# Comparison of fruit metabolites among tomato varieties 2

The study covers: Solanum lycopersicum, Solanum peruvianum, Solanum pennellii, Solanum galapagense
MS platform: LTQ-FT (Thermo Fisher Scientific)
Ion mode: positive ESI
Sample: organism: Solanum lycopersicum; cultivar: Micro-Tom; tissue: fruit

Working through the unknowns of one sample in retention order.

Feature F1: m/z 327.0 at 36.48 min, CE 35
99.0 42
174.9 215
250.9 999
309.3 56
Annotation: Likely inorganic or metal-containing ion. A better scan would help confirm this. (p = 0.78)

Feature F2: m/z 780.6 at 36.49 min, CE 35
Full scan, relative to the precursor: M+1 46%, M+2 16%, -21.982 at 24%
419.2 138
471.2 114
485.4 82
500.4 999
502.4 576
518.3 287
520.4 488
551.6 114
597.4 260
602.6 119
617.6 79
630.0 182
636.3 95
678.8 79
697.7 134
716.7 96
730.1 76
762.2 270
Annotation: Ion formula probably C42H80NNaO8P+.

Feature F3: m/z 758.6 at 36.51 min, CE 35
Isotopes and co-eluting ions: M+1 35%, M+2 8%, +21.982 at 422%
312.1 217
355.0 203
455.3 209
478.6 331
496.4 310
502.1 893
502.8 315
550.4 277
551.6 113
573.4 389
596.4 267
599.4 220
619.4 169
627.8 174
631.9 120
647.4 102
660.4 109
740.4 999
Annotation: Ion formula probably C42H81NO8P+. A better scan would help confirm this.

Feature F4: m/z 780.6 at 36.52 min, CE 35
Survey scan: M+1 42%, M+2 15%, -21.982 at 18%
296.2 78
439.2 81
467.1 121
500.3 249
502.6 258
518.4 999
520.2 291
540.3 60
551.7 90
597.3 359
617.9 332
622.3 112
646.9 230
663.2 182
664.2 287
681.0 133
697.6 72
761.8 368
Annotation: Ion formula probably C42H80NNaO8P+. Another ion of the same compound would help confirm this.

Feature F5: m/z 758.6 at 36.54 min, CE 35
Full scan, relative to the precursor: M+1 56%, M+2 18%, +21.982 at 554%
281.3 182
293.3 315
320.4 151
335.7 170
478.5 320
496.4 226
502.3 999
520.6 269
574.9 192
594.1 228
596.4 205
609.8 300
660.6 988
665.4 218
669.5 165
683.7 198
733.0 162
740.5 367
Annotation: Ion formula probably C42H81NO8P+. A better scan would help confirm this. (p = 0.71)

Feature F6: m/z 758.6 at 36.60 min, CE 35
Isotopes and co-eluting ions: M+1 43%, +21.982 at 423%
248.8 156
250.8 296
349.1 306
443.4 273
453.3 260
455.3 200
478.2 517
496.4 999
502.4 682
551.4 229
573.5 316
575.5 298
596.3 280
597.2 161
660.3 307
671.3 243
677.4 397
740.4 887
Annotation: Ion formula probably C42H81NO8P+. A better scan would help confirm this.

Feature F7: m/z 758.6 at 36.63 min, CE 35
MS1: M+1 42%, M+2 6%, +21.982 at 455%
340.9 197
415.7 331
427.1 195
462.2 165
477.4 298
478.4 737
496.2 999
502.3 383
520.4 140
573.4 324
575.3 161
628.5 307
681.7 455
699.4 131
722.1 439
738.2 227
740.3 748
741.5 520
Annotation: Ion formula probably C42H81NO8P+. A better scan would help confirm this.

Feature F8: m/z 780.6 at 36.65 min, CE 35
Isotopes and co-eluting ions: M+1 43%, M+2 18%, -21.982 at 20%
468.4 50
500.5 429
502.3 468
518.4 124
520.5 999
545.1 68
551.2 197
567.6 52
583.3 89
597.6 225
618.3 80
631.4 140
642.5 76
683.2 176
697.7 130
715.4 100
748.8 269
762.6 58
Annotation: Ion formula probably C42H80NNaO8P+. Another ion of the same compound would help confirm this.

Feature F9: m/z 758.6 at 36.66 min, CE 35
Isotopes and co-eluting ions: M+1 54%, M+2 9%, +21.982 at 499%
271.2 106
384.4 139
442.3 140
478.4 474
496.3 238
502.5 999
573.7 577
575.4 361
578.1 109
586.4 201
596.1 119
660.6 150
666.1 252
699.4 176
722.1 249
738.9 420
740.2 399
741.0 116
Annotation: Ion formula probably C42H81NO8P+. A better scan would help confirm this.

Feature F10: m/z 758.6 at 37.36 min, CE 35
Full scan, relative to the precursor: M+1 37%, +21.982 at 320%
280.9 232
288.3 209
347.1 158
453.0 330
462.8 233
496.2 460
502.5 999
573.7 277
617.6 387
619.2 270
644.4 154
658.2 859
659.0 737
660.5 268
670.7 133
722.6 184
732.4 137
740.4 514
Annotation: Ion formula probably C42H81NO8P+.

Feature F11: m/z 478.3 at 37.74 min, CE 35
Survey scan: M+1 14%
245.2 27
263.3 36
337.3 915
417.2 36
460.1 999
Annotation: Ion formula probably C23H45NO7P+. A better scan would help confirm this.

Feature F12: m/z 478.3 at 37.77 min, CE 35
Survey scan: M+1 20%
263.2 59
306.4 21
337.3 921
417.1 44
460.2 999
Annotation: Ion formula probably C23H45NO7P+. A better scan would help confirm this.

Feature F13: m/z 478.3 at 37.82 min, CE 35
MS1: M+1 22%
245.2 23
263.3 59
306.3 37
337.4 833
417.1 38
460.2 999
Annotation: Ion formula probably C23H45NO7P+. A better scan would help confirm this.

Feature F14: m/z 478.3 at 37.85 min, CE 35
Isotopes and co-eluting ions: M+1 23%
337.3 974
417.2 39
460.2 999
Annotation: Ion formula probably C23H45NO7P+. A better scan would help confirm this.

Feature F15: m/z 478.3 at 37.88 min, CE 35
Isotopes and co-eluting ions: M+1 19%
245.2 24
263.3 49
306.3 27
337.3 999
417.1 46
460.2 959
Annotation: Ion formula probably C23H45NO7P+. A better scan would help confirm this. (p = 0.70)
